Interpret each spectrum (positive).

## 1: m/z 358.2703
strong (>30%): 114.091 [C6H12NO+] 227.175 [C12H23N2O2+] 228.159 [C12H22NO3+] 245.186 [C12H25N2O3+]
medium (5-30%): 132.101 [C6H14NO2+] 209.165 [C12H21N2O+] 322.249 340.260 341.244 358.270 [precursor]
What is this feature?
Likely 6-[6-(6-aminohexanoylamino)hexanoylamino]hexanoic acid, NCCCCCC(=O)NCCCCCC(=O)NCCCCCC(=O)O (C18H35N3O4, [M+H]+). Confidence 0.71. Eluted at 6.7 min.
Ranked candidates for C18H35N3O4 [M+H]+: 6-[6-(6-aminohexanoylamino)hexanoylamino]hexanoic acid, NCCCCCC(=O)NCCCCCC(=O)NCCCCCC(=O)O (71%) | other (29%)

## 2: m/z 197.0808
strong (>30%): 151.039 [C8H7O3+]
medium (5-30%): 141.054 [C7H9O3+] 151.050
weak (<5%): 91.054 95.049 110.036 111.044 119.049 149.059 151.075
What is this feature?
[M+H]+ of C10H12O4; best candidate, uncertain: beta-Hydroxypropiovanillone, COc1cc(C(=O)CCO)ccc1O. Class: Organooxygen compounds. Confidence 0.68. Eluted at 6.7 min.
Ranked candidates for C10H12O4 [M+H]+: beta-Hydroxypropiovanillone, COc1cc(C(=O)CCO)ccc1O (68%) | Ethyl vanillate, CCOC(=O)c1ccc(O)c(OC)c1 (4%) | other (28%)

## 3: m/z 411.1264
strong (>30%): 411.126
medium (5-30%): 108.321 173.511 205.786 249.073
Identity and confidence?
Composition C17H24NaO10+; not identified further. This scan alone may not settle the call. Eluted at 6.9 min.

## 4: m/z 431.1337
strong (>30%): 269.081 [C16H13O4+]
medium (5-30%): 86.096
weak (<5%): 118.001 215.216 287.116 292.155
Identity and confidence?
Tentative composition C22H23O9+. Confidence 0.77. Eluted at 6.9 min.

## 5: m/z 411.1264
strong (>30%): 411.126 [precursor]
medium (5-30%): 173.506 249.073 [C11H14NaO5+]
weak (<5%): 104.644 179.081 279.499 398.503
Annotation?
Ion C17H24NaO10+, likely [M+Na]+ of C17H24O10; structure open. This scan alone may not settle the call. Confidence 0.89. Eluted at 6.9 min.
Ranked candidates for C17H24O10 [M+Na]+: Geniposide, COC(=O)C1=COC(OC2OC(CO)C(O)C(O)C2O)C2C(CO)=CCC12 (24%) | Verbenalin, COC(=O)C1=COC(OC2OC(CO)C(O)C(O)C2O)C2C(C)CC(=O)C12 (6%) | Dehydrologanin, COC(=O)C1=COC(OC2OC(CO)C(O)C(O)C2O)C2C(C)C(=O)CC12 (3%) | COC(=O)C1=COC(OC2OC(CO)C(O)C(O)C2O)C2C(CO)C=CC12 (3%) | other (64%)

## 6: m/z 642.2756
strong (>30%): 149.059 [C9H9O2+] 177.054 [C10H9O3+] 181.086 [C10H13O3+] 209.081 [C11H13O4+]
medium (5-30%): 93.033 [C6H5O+] 121.065 [C8H9O+] 153.091 [C9H13O2+]
weak (<5%): 125.060 [C7H9O2+] 191.070 209.103
Best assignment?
Ion C30H44NO14+, likely [M+NH4]+ of C30H40O14; structure open. Confidence 0.90. Eluted at 6.9 min.

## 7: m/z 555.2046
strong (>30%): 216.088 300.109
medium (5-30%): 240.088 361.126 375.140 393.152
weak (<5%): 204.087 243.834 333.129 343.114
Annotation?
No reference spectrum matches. No formula scored well. Eluted at 7.0 min.

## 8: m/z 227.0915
strong (>30%): 140.047 [C7H8O3+•] 181.049 [C9H9O4+]
medium (5-30%): 171.065 [C8H11O4+]
weak (<5%): 95.049 [C6H7O+] 110.036 123.044 153.055 155.070 179.070 181.087
What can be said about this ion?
Tentatively COc1cc(C(=O)CCO)cc(OC)c1O or a related isomer (C11H14O5, [M+H]+). Class: Organooxygen compounds. Confidence 0.52. Eluted at 7.0 min.
Ranked candidates for C11H14O5 [M+H]+: COc1cc(C(=O)CCO)cc(OC)c1O (38%) | 3-hydroxy-1-(3-hydroxy-4,5-dimethoxyphenyl)propan-1-one, COc1cc(C(=O)CCO)cc(O)c1OC (4%) | other (58%)

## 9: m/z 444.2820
strong (>30%): 129.102 [C6H13N2O+]
medium (5-30%): 84.080 [C5H10N+] 147.113 [C6H15N2O2+] 200.139 [C9H18N3O2+] 243.170 [C12H23N2O3+] 260.197
weak (<5%): 331.197 [C14H27N4O5+]
What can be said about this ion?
Tentative composition C20H38N5O6+. Confidence 0.63. Eluted at 7.0 min.

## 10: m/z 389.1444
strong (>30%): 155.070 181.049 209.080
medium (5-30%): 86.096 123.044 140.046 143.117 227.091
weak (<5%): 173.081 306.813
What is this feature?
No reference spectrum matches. No formula scored well. Precursor loses C6H10O5 to 227.091, C6H12O6 to 209.080. By mass alone: 155.070 C8H11O3+, 143.117 C7H15N2O+, 123.044 C7H7O2+, 86.096 C5H12N+. Often a marker: 86.096 (leucine or isoleucine immonium); isomers are possible. Eluted at 7.0 min.

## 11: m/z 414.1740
strong (>30%): 252.120 [C11H19NNaO4+] 414.173 [precursor]
medium (5-30%): 221.103 [C12H15NO3+•] 343.136
weak (<5%): 130.166 234.110 [C11H17NNaO3+] 294.129 [C13H21NNaO5+] 324.143 [C16H22NO6+]
Annotation?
Ion C17H29NNaO9+, likely [M+Na]+ of C17H29NO9; structure open. Confidence 0.79. Eluted at 7.1 min.

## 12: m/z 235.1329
strong (>30%): 145.101 [C11H13+] 156.093 [C12H12+•] 157.101 [C12H13+]
medium (5-30%): 105.069 [C8H9+] 117.069 [C9H9+] 129.069 [C10H9+] 131.085 [C10H11+] 142.077 [C11H10+•] 143.085 [C11H11+] 171.116 [C13H15+]
What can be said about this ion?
Ion C14H19O3+, likely [M+H]+ of C14H18O3; structure open. Confidence 0.75. Eluted at 7.2 min.
Ranked candidates for C14H18O3 [M+H]+: Pterosin G, Cc1cc2c(c(C)c1CCO)C(=O)C(CO)C2 (7%) | CC1=CC2CC(C)(C)C(O)C2C2=C1COC2=O (4%) | other (89%)

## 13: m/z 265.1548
strong (>30%): 120.080 [C8H10N+]
medium (5-30%): 140.080 166.086 [C9H12NO2+] 220.857 227.153
Identity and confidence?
Ion C14H21N2O3+, likely [M+H]+ of C14H20N2O3; structure open. Class: Carboxylic acids and derivatives. Confidence 0.88. Eluted at 7.2 min.
Ranked candidates for C14H20N2O3 [M+H]+: Valylphenylalanine, CC(C)C(N)C(=O)NC(Cc1ccccc1)C(=O)O (25%) | 2-(butan-2-ylcarbamoylamino)-3-phenylpropanoic acid, CCC(C)NC(=O)NC(Cc1ccccc1)C(=O)O (4%) | other (71%)

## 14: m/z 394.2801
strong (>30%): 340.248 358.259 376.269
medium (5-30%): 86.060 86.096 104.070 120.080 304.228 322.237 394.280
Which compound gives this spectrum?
Ion C19H40NO7+, likely [M+H]+ of C19H39NO7; structure open. Eluted at 7.3 min.

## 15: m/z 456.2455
strong (>30%): 86.096 [C5H12N+] 202.082 [C7H12N3O4+] 230.077 [C8H12N3O5+]
medium (5-30%): 184.071 [C7H10N3O3+] 185.055 [C7H9N2O4+] 212.066 [C8H10N3O4+] 238.118 [C11H16N3O3+] 284.124 [C12H18N3O5+] 308.124 [C16H20O6+•] 326.135
What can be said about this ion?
Tentative composition C20H34N5O7+. Confidence 0.56. Eluted at 7.3 min.

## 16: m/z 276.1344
strong (>30%): 146.059 [C9H8NO+] 188.070 [C11H10NO2+]
medium (5-30%): 144.080 [C10H10N+] 159.091 [C10H11N2+]
weak (<5%): 132.081 [C9H10N+] 138.922 229.135 268.747
What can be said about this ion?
Tentatively Alanyl-tryptophan, CC(N)C(=O)NC(Cc1c[nH]c2ccccc12)C(=O)O or a related isomer (C14H17N3O3, [M+H]+). Confidence 0.70. Eluted at 7.3 min.
Ranked candidates for C14H17N3O3 [M+H]+: Alanyl-tryptophan, CC(N)C(=O)NC(Cc1c[nH]c2ccccc12)C(=O)O (70%) | other (30%)

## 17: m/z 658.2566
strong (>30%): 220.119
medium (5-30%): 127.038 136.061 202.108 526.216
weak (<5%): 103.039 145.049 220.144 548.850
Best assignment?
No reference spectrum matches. No formula scored well. By mass alone: 136.061 C5H6N5+, 127.038 C6H7O3+. Often a marker: 136.061 (protonated adenine); isomers are possible. Eluted at 7.3 min.

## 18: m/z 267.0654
strong (>30%): 267.065 [precursor]
medium (5-30%): 157.065 213.055 [C13H9O3+] 239.070 [C15H11O3+]
weak (<5%): 165.070 [C13H9+] 169.065 [C12H9O+] 171.044 [C11H7O2+] 183.080 [C13H11O+] 185.060 [C12H9O2+] 211.076 [C14H11O2+]
What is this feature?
Ion C16H11O4+, likely [M+H]+ of C16H10O4; structure open. Confidence 0.72. Eluted at 7.4 min.

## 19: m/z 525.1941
strong (>30%): 216.088 [C10H10N5O+] 300.109 [C14H14N5O3+]
medium (5-30%): 158.991 204.088 [C9H10N5O+] 240.088 [C14H12N2O2+•] 343.115 361.126 393.152
What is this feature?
[M+H]+ of C21H28N6O10; best candidate, uncertain: COC(=O)NC(C(=O)OC)C(O)Cc1c(C)nc2n(C)c3c(ncn3C3OC(CO)C(O)C3O)c(=O)n12. Confidence 0.56. Eluted at 7.4 min.
Ranked candidates for C21H28N6O10 [M+H]+: COC(=O)NC(C(=O)OC)C(O)Cc1c(C)nc2n(C)c3c(ncn3C3OC(CO)C(O)C3O)c(=O)n12 (56%) | other (44%)

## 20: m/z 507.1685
strong (>30%): 213.073 [C8H14NaO5+] 317.084
weak (<5%): 213.050 213.907 460.764 507.168 [precursor]
Which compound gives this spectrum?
Ion C19H32NaO14+, likely [M+Na]+ of C19H32O14; structure open. This scan alone may not settle the call. Confidence 0.88. Eluted at 7.4 min.

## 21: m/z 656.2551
strong (>30%): 223.060 [C11H11O5+]
medium (5-30%): 149.059 [C9H9O2+] 163.037 [C9H7O3+] 173.840 177.055 [C10H9O3+] 209.080 [C11H13O4+] 210.088 [C11H14O4+•] 323.093
weak (<5%): 167.069 [C9H11O3+] 199.927
Which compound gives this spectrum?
Tentative composition C30H42NO15+. Confidence 0.57. Eluted at 7.5 min.

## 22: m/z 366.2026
strong (>30%): 86.096 [C5H12N+] 157.133 [C8H17N2O+]
medium (5-30%): 120.080 [C8H10N+] 136.075 [C8H10NO+] 165.054 [C9H9O3+] 181.215 182.081 [C9H12NO3+]
weak (<5%): 119.050 217.211 243.904
Which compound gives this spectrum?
Tentatively Ala-Ile-Tyr, CCC(C)C(NC(=O)C(C)N)C(=O)NC(Cc1ccc(O)cc1)C(=O)O or a related isomer (C18H27N3O5, [M+H]+). Confidence 0.52. Eluted at 7.5 min.
Ranked candidates for C18H27N3O5 [M+H]+: Ile-Ala-Tyr, CCC(C)C(N)C(=O)NC(C)C(=O)NC(Cc1ccc(O)cc1)C(=O)O (17%) | Ala-Ile-Tyr, CCC(C)C(NC(=O)C(C)N)C(=O)NC(Cc1ccc(O)cc1)C(=O)O (10%) | Leu-Ala-Tyr, CC(C)CC(N)C(=O)NC(C)C(=O)NC(Cc1ccc(O)cc1)C(=O)O (6%) | other (67%)

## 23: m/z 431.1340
strong (>30%): 269.081 [C16H13O4+]
weak (<5%): 123.049 269.131 335.814 401.684
Identity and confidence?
Tentative composition C22H23O9+. Confidence 0.85. Eluted at 7.6 min.

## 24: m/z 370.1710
strong (>30%): 145.085 [C7H13O3+]
medium (5-30%): 126.761 127.075 [C7H11O2+] 131.070 [C6H11O3+] 173.501
weak (<5%): 100.723 145.600 225.718
What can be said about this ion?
Tentative composition C14H28NO10+. Confidence 0.64. Eluted at 7.6 min.

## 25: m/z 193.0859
strong (>30%): 135.044 [C8H7O2+]
medium (5-30%): 82.142 85.276 107.048 [C7H7O+] 148.444 148.511 148.522 173.503 173.518
Identity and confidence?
Composition C11H13O3+; not identified further. Confidence 1.00. Eluted at 7.6 min.
Ranked candidates for C11H12O3 [M+H]+: Piperonyl acetone, CC(=O)CCc1ccc2c(c1)OCO2 (23%) | 2,2-dimethyl-4H-1,3-benzodioxine-6-carbaldehyde, CC1(C)OCc2cc(C=O)ccc2O1 (4%) | other (73%)

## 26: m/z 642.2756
strong (>30%): 149.059 [C9H9O2+] 181.086 [C10H13O3+] 209.081 [C11H13O4+]
medium (5-30%): 121.064 [C8H9O+] 177.054 [C10H9O3+] 191.070 [C11H11O3+] 193.086 [C11H13O3+]
weak (<5%): 85.028 [C4H5O2+] 163.039 210.088
Annotation?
Ion C30H44NO14+, likely [M+NH4]+ of C30H40O14; structure open. Confidence 0.88. Eluted at 7.7 min.

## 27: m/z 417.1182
strong (>30%): 255.065 [C15H11O4+]
medium (5-30%): 86.096
weak (<5%): 86.037 187.143 363.897
Which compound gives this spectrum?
Tentatively Daidzin, O=c1c(-c2ccc(O)cc2)coc2cc(OC3OC(CO)C(O)C(O)C3O)ccc12 or a related isomer (C21H20O9, [M+H]+). Confidence 0.52. Eluted at 7.7 min.
Ranked candidates for C21H20O9 [M+H]+: Daidzin, O=c1c(-c2ccc(O)cc2)coc2cc(OC3OC(CO)C(O)C(O)C3O)ccc12 (34%) | other (66%)

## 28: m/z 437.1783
strong (>30%): 173.132 [C13H17+] 203.052 [C6H12NaO6+]
medium (5-30%): 191.142 [C13H19O+] 393.188 [C19H30NaO7+]
weak (<5%): 131.085 437.178 [precursor]
What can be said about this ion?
Ion C20H30NaO9+, likely [M+Na]+ of C20H30O9; structure open. Confidence 0.85. Eluted at 7.8 min.

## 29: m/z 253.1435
strong (>30%): 145.101 [C11H13+] 163.112 [C11H15O+]
medium (5-30%): 131.085 [C10H11+] 143.085 [C11H11+] 157.101 [C12H13+] 159.117 [C12H15+] 171.117 [C13H15+] 173.132 [C13H17+] 187.112 [C13H15O+] 205.123
Which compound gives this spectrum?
Ion C14H21O4+, likely [M+H]+ of C14H20O4; structure open. Confidence 0.77. Eluted at 7.9 min.

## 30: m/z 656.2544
strong (>30%): 223.060 [C11H11O5+]
medium (5-30%): 149.059 [C9H9O2+] 209.080 [C11H13O4+] 210.089 237.194 462.871 488.430
Annotation?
Tentative composition C30H42NO15+. Confidence 0.57. Eluted at 7.9 min.

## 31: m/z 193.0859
strong (>30%): 135.044 [C8H7O2+]
medium (5-30%): 83.806 90.536 107.049 [C7H7O+] 117.725 117.844 148.513 148.524 173.508
weak (<5%): 89.393
Identity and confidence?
Ion C11H13O3+, likely [M+H]+ of C11H12O3; structure open. Confidence 0.93. Eluted at 8.1 min.
Ranked candidates for C11H12O3 [M+H]+: Piperonyl acetone, CC(=O)CCc1ccc2c(c1)OCO2 (33%) | Helional, CC(C=O)Cc1ccc2c(c1)OCO2 (6%) | other (61%)

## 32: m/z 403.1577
strong (>30%): 175.039 [C10H7O3+] 207.065 [C11H11O4+]
medium (5-30%): 147.044 [C9H7O2+] 192.041
weak (<5%): 119.049 309.108 343.165 365.669
Identity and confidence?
Ion C16H28NaO10+, likely [M+Na]+ of C16H28O10; structure open. This scan alone may not settle the call. Confidence 0.92. Eluted at 8.1 min.

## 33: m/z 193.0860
strong (>30%): 135.044 [C8H7O2+]
medium (5-30%): 81.320 86.324 101.245 107.049 [C7H7O+] 173.498 173.516
weak (<5%): 136.755
Identity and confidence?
Composition C11H13O3+; not identified further. Confidence 1.00. Eluted at 8.1 min.
Ranked candidates for C11H12O3 [M+H]+: Piperonyl acetone, CC(=O)CCc1ccc2c(c1)OCO2 (24%) | 2,2-dimethyl-4H-1,3-benzodioxine-6-carbaldehyde, CC1(C)OCc2cc(C=O)ccc2O1 (4%) | other (72%)

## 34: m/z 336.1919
strong (>30%): 86.096 [C5H12N+] 120.080 [C8H10N+]
weak (<5%): 165.992 191.118 305.771
What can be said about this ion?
Ion C17H26N3O4+, likely [M+H]+ of C17H25N3O4; structure open. Confidence 0.74. Eluted at 8.1 min.
Ranked candidates for C17H25N3O4 [M+H]+: Gly-Leu-Phe, CC(C)CC(NC(=O)CN)C(=O)NC(Cc1ccccc1)C(=O)O (22%) | Leu-Phe-Gly, CC(C)CC(N)C(=O)NC(Cc1ccccc1)C(=O)NCC(=O)O (10%) | Leu-Gly-Phe, CC(C)CC(N)C(=O)NCC(=O)NC(Cc1ccccc1)C(=O)O (8%) | Ile-Phe-Gly, CCC(C)C(N)C(=O)NC(Cc1ccccc1)C(=O)NCC(=O)O (5%) | Phe-Ile-Gly, CCC(C)C(NC(=O)C(N)Cc1ccccc1)C(=O)NCC(=O)O (5%) | other (50%)

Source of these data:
Source: Sorghum bicolor
Instrument: Orbitrap Fusion
This injection: strain: accession PI56; method: HSS T3 reversed-phase LC, positive ESI, Orbitrap Fusion; material: root
Title: Sorghum Root Metabolomics
Keywords: Sorghum, root, plant
